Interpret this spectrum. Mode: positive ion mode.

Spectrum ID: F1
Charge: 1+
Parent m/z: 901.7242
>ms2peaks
m/z 351.2945 height 14
m/z 551.6525 height 8
m/z 573.6321 height 48 id C41H81+
m/z 574.6138 height 4
m/z 601.6538 height 4
m/z 602.6664 height 3
m/z 617.6125 height 6
m/z 623.6364 height 6 id C41H83O3+
m/z 645.6361 height 100 id C47H81+
m/z 646.6075 height 8
m/z 673.6588 height 4
m/z 883.9317 height 8
m/z 884.9014 height 9
$$$$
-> Best ion formula, uncertain: C57H98NaO6+. Eluted at 70.1 min.

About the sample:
Organism or sample type: Homo sapiens
Acquired on: LTQ Orbitrap Velos
Study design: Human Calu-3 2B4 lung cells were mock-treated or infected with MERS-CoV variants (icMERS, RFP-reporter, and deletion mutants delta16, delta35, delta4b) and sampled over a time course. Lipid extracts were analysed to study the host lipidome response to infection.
Run details: material: Calu-3 2B4 cells; treatment: MERS-CoV delta4b mutant infection; time: 0 hours; method: lipidomics, positive mode
Data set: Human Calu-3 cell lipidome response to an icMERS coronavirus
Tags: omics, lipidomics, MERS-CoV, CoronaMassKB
